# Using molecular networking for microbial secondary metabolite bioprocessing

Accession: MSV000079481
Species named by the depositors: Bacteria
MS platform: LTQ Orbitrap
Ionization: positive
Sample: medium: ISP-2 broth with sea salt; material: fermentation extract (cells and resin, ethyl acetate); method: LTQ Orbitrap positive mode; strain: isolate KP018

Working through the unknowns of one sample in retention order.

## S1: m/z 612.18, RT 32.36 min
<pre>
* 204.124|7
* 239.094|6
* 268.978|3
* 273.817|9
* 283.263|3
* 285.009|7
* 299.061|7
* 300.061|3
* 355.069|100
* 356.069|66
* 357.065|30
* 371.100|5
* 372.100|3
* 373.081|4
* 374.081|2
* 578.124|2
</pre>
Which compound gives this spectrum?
Likely siloxane background ion. Estimated probability 0.95.

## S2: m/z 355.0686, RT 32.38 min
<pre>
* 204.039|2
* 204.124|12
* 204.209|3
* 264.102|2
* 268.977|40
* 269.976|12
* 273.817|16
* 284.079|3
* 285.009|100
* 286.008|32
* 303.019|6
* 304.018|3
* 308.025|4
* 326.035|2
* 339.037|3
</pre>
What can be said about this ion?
Likely siloxane background ion. Estimated probability 0.95.

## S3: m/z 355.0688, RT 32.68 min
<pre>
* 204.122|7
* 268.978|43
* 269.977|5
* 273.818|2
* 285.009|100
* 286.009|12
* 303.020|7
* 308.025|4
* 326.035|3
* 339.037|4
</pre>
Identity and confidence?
Likely siloxane background ion. Estimated probability 0.95.

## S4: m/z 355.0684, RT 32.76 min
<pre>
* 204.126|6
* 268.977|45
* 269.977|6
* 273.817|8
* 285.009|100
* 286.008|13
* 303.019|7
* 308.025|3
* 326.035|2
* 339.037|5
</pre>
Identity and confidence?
Likely siloxane background ion. Estimated probability 0.95.

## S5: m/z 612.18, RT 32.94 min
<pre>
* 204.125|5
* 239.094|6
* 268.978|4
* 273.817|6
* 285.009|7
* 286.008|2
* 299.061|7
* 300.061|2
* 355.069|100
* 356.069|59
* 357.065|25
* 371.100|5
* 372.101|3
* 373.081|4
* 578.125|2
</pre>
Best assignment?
Likely siloxane background ion. Estimated probability 0.95.

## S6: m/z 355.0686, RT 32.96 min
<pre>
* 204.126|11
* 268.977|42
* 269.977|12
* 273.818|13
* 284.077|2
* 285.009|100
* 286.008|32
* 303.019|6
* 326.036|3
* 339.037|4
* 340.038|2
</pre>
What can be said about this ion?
Likely siloxane background ion. Estimated probability 0.95.

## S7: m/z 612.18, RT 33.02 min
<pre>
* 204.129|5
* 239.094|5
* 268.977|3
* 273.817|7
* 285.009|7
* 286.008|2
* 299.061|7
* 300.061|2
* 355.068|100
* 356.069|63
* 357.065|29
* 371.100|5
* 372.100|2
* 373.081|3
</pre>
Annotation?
Likely siloxane background ion. Estimated probability 0.95.

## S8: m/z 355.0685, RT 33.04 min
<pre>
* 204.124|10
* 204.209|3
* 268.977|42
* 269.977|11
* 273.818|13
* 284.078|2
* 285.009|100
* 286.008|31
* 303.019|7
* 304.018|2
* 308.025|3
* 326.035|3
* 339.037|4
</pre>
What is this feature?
Likely siloxane background ion. Estimated probability 0.95.

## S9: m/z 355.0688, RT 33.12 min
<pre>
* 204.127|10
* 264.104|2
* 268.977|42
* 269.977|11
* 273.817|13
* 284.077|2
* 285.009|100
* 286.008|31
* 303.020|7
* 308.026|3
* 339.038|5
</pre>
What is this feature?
Likely siloxane background ion. Estimated probability 0.95.

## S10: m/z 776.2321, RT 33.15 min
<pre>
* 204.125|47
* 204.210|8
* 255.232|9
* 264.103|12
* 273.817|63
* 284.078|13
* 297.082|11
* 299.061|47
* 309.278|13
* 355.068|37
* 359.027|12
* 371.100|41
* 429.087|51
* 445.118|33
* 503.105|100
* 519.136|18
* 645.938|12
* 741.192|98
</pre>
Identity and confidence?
Likely siloxane background ion. A better scan would help confirm this. Estimated probability 0.93.

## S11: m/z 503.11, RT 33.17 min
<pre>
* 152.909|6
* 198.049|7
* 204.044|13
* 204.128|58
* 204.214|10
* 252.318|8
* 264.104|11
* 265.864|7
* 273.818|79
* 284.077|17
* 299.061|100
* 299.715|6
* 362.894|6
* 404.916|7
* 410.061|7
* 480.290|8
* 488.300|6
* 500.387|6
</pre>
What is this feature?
Likely siloxane background ion. A better scan would help confirm this. Estimated probability 0.93.

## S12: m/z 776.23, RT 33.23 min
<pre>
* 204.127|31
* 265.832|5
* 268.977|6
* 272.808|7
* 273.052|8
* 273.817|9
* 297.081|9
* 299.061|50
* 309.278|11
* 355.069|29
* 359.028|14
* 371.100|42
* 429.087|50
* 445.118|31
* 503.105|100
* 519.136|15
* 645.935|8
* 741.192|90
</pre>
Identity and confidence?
Likely siloxane background ion. A better scan would help confirm this. Estimated probability 0.93.

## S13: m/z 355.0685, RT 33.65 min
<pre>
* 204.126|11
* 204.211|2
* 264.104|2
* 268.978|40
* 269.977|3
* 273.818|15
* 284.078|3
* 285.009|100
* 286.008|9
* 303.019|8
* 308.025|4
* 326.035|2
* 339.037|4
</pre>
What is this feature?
Likely siloxane background ion. Estimated probability 0.95.

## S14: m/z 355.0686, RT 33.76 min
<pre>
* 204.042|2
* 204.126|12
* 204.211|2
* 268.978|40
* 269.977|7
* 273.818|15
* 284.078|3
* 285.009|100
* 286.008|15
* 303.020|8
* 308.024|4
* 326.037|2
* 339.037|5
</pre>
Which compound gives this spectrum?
Likely siloxane background ion. Estimated probability 0.95.

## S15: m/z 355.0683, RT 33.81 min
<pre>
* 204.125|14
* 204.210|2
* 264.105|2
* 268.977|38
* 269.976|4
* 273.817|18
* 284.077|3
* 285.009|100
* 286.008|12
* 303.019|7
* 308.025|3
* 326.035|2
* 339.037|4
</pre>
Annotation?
Likely siloxane background ion. Estimated probability 0.95.
